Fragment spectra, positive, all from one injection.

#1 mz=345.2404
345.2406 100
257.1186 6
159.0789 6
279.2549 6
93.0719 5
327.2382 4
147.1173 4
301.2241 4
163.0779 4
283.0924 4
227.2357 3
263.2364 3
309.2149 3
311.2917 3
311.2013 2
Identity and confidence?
Tentative composition C20H34NaO3+. Another ion of the same compound would help confirm this. Retention 597 s.

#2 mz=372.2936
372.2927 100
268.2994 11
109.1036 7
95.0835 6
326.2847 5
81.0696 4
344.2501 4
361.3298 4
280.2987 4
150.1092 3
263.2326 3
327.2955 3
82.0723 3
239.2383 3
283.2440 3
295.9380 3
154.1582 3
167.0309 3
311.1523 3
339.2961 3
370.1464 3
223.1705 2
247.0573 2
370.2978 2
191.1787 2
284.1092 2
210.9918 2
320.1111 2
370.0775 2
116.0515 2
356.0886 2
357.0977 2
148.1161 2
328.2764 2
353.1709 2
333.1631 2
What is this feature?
Ion formula C21H42NO2S+; adduct and structure open. A better scan would help confirm this. Retention 597 s.

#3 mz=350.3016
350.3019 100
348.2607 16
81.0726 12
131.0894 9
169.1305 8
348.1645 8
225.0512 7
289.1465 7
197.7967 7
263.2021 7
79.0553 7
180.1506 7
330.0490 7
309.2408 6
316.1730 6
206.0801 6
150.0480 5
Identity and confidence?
Tentative composition C20H41NNaO2+. Another ion of the same compound would help confirm this. Retention 596 s.

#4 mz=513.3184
513.3176 100 C29H46NaO6+ precursor
234.0866 18 C11H15NaO4+•
235.0908 4
511.3467 2
175.0746 2 C11H11O2+
511.2976 1
236.0951 1
511.3939 1
480.2704 1
458.2488 1
234.0418 1
457.2561 1
Which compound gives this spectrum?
Likely formula C29H46O6 ([M+Na]+, ion C29H46NaO6+). Retention 596 s.

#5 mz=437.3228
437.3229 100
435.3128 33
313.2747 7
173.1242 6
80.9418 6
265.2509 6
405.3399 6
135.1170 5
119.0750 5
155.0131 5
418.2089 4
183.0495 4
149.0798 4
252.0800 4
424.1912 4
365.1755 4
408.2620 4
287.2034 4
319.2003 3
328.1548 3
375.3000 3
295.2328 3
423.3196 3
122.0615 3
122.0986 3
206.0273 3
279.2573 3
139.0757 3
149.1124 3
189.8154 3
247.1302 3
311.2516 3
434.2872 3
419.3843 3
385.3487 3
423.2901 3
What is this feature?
Small ions: 139.0757 C8H11O2+, 135.1170 C10H15+. No formula scored well. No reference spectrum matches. Retention 596 s.

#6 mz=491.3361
279.2319 100 C18H31O2+
489.3520 43
488.3442 12
280.2408 11
475.3724 10
81.0717 10
377.2653 10
125.0973 9
195.1356 9
321.2010 9
137.1317 9 C10H17+
95.0832 8
489.2806 8
295.1961 7
488.2811 7
160.1064 7
337.1306 7
205.1573 6
261.2224 6 C18H29O+
321.2771 6
139.1134 6
265.1978 6
288.0833 6
79.0548 6 C6H7+
155.1462 6
234.1184 6
252.2143 6
363.2743 6 C19H39O6+
334.2048 5
405.3696 5
483.3248 5
135.0418 5
135.1126 5
471.3275 5
83.0877 5
205.1894 5
Best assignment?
Likely formula C29H46O6 ([M+H]+, ion C29H47O6+). Another ion of the same compound would help confirm this. Retention 597 s.

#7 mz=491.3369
279.2315 100 C18H31O2+
489.3521 31
489.3020 12
243.2115 11 C18H27+
149.0014 10
488.3341 10
491.3329 9 C29H47O6+ precursor
109.1015 9 C8H13+
280.2318 9
137.1264 7
95.0861 7 C7H11+
281.2383 7
475.3640 6
223.1657 6
211.1520 6
151.1497 6
473.3583 6
419.3313 5
191.1419 5
473.3362 5
233.1236 5
322.3575 5
157.0954 5
221.1987 5
379.2947 5
159.1097 5
489.4191 5
123.1162 4 C9H15+
237.1893 4
261.1552 4
375.7882 4
121.0644 4 C8H9O+
471.3467 4
82.0761 4
229.0406 4
420.3536 4
Best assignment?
Likely formula C29H46O6 ([M+H]+, ion C29H47O6+). Another ion of the same compound would help confirm this. Retention 596 s.

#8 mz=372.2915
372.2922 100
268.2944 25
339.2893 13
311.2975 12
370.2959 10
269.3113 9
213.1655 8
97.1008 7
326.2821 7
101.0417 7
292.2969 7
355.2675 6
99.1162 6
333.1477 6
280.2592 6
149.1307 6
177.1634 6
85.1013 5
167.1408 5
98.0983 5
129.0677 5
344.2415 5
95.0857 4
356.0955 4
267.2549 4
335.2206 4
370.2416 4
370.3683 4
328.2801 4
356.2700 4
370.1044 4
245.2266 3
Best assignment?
Tentative composition C21H42NO2S+. A better scan would help confirm this. Retention 596 s.

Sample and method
Organism: Mus musculus
Acquired on: maXis
Sample metadata: strain: C57Bl/6; antibiotics: ampicillin, vancomycin, neomycin, metronidazole; extract: ethanol-water (9:1); material: feces; health: NASH, obesity, HCC, ABX; treatment: high-fat diet; time: 11 months; method: reverse phase C18, ESI positive, maXis Impact HD
Project: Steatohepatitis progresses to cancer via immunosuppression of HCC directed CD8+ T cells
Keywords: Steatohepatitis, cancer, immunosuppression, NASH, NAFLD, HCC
